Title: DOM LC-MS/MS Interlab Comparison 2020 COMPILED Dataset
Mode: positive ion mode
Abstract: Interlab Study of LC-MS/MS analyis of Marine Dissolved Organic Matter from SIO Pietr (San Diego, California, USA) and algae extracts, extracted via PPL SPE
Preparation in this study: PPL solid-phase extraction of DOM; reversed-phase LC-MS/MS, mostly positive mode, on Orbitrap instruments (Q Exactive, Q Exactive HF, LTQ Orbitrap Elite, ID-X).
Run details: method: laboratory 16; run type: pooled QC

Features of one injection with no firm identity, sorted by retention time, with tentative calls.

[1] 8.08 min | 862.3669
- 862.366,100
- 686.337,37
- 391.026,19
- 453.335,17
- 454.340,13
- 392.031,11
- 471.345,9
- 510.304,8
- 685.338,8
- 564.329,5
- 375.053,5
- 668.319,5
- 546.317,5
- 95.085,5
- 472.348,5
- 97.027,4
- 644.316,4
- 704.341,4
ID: Unassigned.

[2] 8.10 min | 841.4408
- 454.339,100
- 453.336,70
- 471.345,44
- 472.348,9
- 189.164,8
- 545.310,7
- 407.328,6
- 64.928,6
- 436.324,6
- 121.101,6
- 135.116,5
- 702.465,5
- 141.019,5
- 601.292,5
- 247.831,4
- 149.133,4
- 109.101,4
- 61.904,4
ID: Unassigned.

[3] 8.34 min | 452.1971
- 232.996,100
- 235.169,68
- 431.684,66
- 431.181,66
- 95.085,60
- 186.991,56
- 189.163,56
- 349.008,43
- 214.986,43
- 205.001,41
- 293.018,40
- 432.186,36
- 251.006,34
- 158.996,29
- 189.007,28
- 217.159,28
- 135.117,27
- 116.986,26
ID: Not annotated.

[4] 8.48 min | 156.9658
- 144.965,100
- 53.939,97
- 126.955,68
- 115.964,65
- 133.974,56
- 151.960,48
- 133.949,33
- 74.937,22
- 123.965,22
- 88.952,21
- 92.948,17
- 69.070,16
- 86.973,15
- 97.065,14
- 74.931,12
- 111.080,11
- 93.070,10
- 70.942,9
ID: Likely inorganic or metal-containing ion. (p = 0.80)

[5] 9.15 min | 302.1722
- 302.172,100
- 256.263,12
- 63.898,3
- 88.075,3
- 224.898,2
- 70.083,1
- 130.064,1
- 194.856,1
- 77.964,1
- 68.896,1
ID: Unassigned.

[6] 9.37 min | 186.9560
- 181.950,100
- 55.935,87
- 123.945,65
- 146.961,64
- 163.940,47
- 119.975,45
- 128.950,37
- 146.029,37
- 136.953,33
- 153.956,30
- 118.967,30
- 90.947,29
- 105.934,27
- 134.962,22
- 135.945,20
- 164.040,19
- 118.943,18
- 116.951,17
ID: Likely inorganic or metal-containing ion. (p = 0.80)

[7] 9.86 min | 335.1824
- 335.181,100 C17H28NaO5+ (precursor)
- 317.172,21 C17H26NaO4+
- 203.104,6 C11H16NaO2+
- 247.203,4 C15H28NaO+
- 95.085,4 C7H11+
- 220.107,3
- 317.206,3
- 123.080,2 C8H11O+
- 177.938,2
- 214.263,2
- 83.085,2 C6H11+
- 205.083,2 C10H14NaO3+
- 81.070,2 C6H9+
- 109.101,1 C8H13+
ID: Tentative composition C17H28NaO5+. (p = 0.89)

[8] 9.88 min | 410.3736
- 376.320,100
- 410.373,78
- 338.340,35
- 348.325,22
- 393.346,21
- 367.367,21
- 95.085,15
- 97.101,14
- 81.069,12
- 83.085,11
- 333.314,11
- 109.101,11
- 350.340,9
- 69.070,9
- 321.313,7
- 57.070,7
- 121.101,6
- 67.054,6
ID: Candidate ion formulas, none certain: C24H48N3O2+, score 0.94. The first would be C24H47N3O2 as [M+H]+. If C24H48N3O2+: assigned ions: 393.346 C24H45N2O2+, 367.367 C23H47N2O+, 348.325 C23H42NO+, 338.340 C22H44NO+, 333.314 C23H41O+, 121.101 C9H13+, 109.101 C8H13+, 97.101 C7H13+, 95.085 C7H11+, 83.085 C6H11+, 81.069 C6H9+, 69.070 C5H9+, 67.054 C5H7+, 57.070 C4H9+. Neutral losses: NH3 to 393.346, HNCO to 367.367.
